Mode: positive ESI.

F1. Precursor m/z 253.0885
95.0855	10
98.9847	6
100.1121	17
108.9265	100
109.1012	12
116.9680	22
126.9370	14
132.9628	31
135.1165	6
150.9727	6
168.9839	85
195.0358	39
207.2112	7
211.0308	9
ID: Fragments with one fitting formula: 135.1165 C10H15+, 109.1012 C8H13+, 95.0855 C7H11+. No confident formula. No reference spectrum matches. Retention 40.6 min.

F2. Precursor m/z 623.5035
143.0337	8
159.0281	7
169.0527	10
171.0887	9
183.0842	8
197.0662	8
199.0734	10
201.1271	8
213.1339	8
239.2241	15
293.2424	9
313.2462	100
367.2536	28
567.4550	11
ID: The ion is C41H67O4+. A better scan would help confirm this. Much of the strong signal is not assigned to this ion. Retention 40.7 min.

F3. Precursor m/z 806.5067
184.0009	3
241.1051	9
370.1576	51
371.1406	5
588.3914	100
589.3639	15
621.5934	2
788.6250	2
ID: Ion C48H69N3NaO6+, likely [M+Na]+ of C48H69N3O6; structure open. Class: Benzene and substituted derivatives. A better scan would help confirm this. Estimated probability 0.75. Retention 41.2 min.
Peak formulas, by exact mass: 241.1051 C10H18NaO5+; 588.3914 C38H51N3NaO+
Structure candidates for C48H69N3O6 [M+Na]+, most likely first: Irganox 3114, CC(C)(C)c1cc(Cn2c(=O)n(Cc3cc(C(C)(C)C)c(O)c(C(C)(C)C)c3)c(=O)n(Cc3cc(C(C)(C)C)c(O)c(C(C)(C)C)c3)c2=O)cc(C(C)(C)C)c1O (0.30); something else (0.70)

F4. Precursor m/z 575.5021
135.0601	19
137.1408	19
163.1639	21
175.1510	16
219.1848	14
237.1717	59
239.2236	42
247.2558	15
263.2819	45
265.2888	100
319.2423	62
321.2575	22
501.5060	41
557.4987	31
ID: Tentative composition C37H67O4+. Retention 41.2 min.

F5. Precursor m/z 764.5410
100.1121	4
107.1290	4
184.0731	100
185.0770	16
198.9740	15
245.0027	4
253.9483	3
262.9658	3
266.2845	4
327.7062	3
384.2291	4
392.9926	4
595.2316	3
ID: Probably PS 34:0, C40H78NO10P, as [M+H]+. Estimated probability 0.79. Retention 41.8 min.
Peak formulas, by exact mass: 184.0731 C5H15NO4P+; 384.2291 C20H35NO4P+

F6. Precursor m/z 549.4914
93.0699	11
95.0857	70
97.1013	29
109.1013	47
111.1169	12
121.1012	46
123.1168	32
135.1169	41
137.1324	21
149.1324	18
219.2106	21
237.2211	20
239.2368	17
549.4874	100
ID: Fragments with one fitting formula: 149.1324 C11H17+, 137.1324 C10H17+, 135.1169 C10H15+, 123.1168 C9H15+, 121.1012 C9H13+, 111.1169 C8H15+, 109.1013 C8H13+, 97.1013 C7H13+, 95.0857 C7H11+, 93.0699 C7H9+. No confident formula. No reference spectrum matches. Retention 42.0 min.

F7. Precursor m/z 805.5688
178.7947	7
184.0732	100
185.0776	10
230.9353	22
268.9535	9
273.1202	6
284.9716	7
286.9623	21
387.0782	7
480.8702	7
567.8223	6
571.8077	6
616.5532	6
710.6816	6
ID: Tentative composition C42H82N2O10P+. Class: Glycerophospholipids. Estimated probability 0.71. Retention 42.1 min.
Peak formulas, by exact mass: 184.0732 C5H15NO4P+; 273.1202 C8H22N2O6P+; 616.5532 C36H74NO6+

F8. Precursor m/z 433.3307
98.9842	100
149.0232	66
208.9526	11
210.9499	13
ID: Tentative composition C27H45O4+. Much of the strong signal is not assigned to this ion. Retention 42.4 min.

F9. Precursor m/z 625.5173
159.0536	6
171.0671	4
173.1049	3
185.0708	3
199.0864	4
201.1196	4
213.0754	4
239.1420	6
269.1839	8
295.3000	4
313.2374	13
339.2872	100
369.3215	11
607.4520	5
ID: The ion is C41H69O4+. A better scan would help confirm this. Retention 42.5 min.

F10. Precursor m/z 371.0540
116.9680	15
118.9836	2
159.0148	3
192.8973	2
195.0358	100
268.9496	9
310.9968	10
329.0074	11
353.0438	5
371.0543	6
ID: Reads as metal adduct ion. Estimated probability 0.78. Retention 42.6 min.

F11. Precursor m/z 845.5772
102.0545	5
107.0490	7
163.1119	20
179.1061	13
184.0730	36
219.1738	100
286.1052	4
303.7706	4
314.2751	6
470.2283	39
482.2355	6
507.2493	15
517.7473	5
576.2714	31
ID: Fragments with one fitting formula: 163.1119 C11H15O+, 107.0490 C7H7O+, 102.0545 C4H8NO2+. No confident formula. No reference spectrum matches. Retention 42.9 min.

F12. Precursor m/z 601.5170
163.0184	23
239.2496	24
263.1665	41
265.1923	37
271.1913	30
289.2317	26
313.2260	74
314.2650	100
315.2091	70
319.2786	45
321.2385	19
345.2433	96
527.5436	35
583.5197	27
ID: The ion is C39H69O4+. A better scan would help confirm this. Retention 43.0 min.

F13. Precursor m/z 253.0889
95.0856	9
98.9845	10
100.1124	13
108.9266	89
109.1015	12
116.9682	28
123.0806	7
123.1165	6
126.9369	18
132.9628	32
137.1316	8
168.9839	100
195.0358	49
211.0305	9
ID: Fragments with one fitting formula: 123.1165 C9H15+, 123.0806 C8H11O+, 109.1015 C8H13+, 95.0856 C7H11+. No confident formula. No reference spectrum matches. Retention 43.2 min.

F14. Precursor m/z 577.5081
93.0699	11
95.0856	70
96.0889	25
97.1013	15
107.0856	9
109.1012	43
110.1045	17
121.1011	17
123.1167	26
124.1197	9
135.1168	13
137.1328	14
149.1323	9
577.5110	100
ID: Fragments with one fitting formula: 149.1323 C11H17+, 137.1328 C10H17+, 135.1168 C10H15+, 123.1167 C9H15+, 121.1011 C9H13+, 109.1012 C8H13+, 107.0856 C8H11+, 97.1013 C7H13+, 95.0856 C7H11+, 93.0699 C7H9+. Ranked ion formulas (unconfirmed): C39H65N2O+, score 0.13. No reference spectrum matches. Retention 43.3 min.

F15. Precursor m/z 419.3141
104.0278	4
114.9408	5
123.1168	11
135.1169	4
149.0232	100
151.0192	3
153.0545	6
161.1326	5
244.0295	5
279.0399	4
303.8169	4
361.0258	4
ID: Ion C26H43O4+, likely [M+H]+ of C26H42O4; structure open. Class: Benzene and substituted derivatives. Estimated probability 0.74. Retention 43.3 min.
Peak formulas, by exact mass: 123.1168 C9H15+; 135.1169 C10H15+; 149.0232 C8H5O3+; 153.0545 C8H9O3+; 161.1326 C12H17+

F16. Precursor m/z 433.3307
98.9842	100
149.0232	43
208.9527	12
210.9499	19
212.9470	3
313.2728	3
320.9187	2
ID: Tentative composition C27H45O4+. Much of the strong signal is not assigned to this ion. Retention 43.4 min.

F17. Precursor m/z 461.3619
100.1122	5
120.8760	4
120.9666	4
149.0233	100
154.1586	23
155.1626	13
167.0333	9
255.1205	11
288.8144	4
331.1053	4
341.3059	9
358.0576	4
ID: Tentative composition C29H49O4+. This ion alone may not settle the call. Estimated probability 0.66. Retention 43.5 min.
Peak formulas, by exact mass: 149.0233 C8H5O3+; 167.0333 C8H7O4+; 341.3059 C21H41O3+

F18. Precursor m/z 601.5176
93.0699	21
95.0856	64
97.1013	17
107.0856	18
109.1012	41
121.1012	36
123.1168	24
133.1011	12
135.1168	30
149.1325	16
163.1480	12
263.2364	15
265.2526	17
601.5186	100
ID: Ion C39H69O4+, likely [M+H-H2O]+ of C39H70O5; structure open. Estimated probability 0.84. Retention 44.0 min.
Peak formulas, by exact mass: 93.0699 C7H9+; 95.0856 C7H11+; 97.1013 C7H13+; 107.0856 C8H11+; 109.1012 C8H13+; 121.1012 C9H13+; 123.1168 C9H15+; 133.1011 C10H13+; 135.1168 C10H15+; 149.1325 C11H17+; 163.1480 C12H19+; 263.2364 C18H31O+; 265.2526 C18H33O+; 601.5186 C39H69O4+ (precursor)

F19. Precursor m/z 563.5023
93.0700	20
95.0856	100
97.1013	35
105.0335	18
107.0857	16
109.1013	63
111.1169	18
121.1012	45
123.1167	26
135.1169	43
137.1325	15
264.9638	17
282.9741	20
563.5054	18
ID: Tentative composition C36H67O4+. Retention 44.1 min.
Peak formulas, by exact mass: 93.0700 C7H9+; 95.0856 C7H11+; 97.1013 C7H13+; 105.0335 C7H5O+; 107.0857 C8H11+; 109.1013 C8H13+; 111.1169 C8H15+; 121.1012 C9H13+; 123.1167 C9H15+; 135.1169 C10H15+; 137.1325 C10H17+; 563.5054 C36H67O4+ (precursor)

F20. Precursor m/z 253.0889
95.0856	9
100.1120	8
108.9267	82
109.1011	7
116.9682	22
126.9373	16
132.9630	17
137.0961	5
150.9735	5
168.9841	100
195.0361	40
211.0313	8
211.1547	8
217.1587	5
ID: Fragments with one fitting formula: 109.1011 C8H13+, 95.0856 C7H11+. No confident formula. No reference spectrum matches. Retention 44.2 min.

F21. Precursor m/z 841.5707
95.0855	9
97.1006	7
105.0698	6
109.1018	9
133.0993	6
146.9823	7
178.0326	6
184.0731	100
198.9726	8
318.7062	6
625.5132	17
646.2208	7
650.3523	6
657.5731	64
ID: Fragments with one fitting formula: 109.1018 C8H13+, 105.0698 C8H9+, 97.1006 C7H13+, 95.0855 C7H11+. No confident formula. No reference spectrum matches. Retention 44.3 min.

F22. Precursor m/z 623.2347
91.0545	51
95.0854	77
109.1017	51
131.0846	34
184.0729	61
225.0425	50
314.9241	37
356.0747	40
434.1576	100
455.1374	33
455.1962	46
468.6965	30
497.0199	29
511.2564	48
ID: Fragments with one fitting formula: 109.1017 C8H13+, 95.0854 C7H11+, 91.0545 C7H7+. No confident formula. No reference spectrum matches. Retention 44.5 min.

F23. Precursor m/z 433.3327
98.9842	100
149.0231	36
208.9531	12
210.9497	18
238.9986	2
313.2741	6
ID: Tentative composition C27H45O4+. Much of the strong signal is not assigned to this ion. Retention 44.5 min.

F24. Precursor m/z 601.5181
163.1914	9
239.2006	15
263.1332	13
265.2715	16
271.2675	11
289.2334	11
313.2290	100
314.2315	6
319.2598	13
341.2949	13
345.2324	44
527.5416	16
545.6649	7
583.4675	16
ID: The ion is C39H69O4+. A better scan would help confirm this. Much of the strong signal is not assigned to this ion. Retention 45.1 min.

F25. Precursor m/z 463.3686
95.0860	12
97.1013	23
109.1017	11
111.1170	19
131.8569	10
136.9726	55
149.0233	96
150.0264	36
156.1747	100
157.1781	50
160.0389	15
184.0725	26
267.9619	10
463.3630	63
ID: Fragments with one fitting formula: 156.1747 C10H22N+, 111.1170 C8H15+, 109.1017 C8H13+, 97.1013 C7H13+, 95.0860 C7H11+. No confident formula. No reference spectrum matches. Retention 45.3 min.

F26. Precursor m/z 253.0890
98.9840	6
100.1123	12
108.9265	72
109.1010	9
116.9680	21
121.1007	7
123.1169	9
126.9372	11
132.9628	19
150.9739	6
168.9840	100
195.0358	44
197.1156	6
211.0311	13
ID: Fragments with one fitting formula: 123.1169 C9H15+, 121.1007 C9H13+, 109.1010 C8H13+. No confident formula. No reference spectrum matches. Retention 45.4 min.

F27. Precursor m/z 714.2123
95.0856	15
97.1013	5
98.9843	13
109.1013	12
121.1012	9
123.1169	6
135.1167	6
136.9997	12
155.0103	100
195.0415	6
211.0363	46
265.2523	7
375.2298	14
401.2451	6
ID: Fragments with one fitting formula: 135.1167 C10H15+, 123.1169 C9H15+, 121.1012 C9H13+, 109.1013 C8H13+, 97.1013 C7H13+, 95.0856 C7H11+. No confident formula. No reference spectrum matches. Retention 45.5 min.

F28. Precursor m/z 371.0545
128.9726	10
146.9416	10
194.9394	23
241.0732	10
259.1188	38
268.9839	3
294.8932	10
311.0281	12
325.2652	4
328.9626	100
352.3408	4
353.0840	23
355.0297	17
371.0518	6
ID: Reads as metal adduct ion. A better scan would help confirm this. Estimated probability 0.76. Retention 45.9 min.

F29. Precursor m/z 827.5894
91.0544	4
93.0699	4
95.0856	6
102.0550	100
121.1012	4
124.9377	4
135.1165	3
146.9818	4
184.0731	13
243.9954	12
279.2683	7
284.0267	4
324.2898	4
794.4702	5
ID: Fragments with one fitting formula: 102.0550 C4H8NO2+, 95.0856 C7H11+. No confident formula. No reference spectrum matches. Retention 46.4 min.

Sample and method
Organism: Mus musculus
Acquired on: LTQ Orbitrap Velos Pro
Treatment: mock inoculation (PBS)
Method: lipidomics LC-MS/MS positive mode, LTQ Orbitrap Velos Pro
Time: 1 days
Material: lung
Title: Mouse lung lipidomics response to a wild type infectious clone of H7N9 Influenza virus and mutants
Tags: omics, lipidomics, H7N9
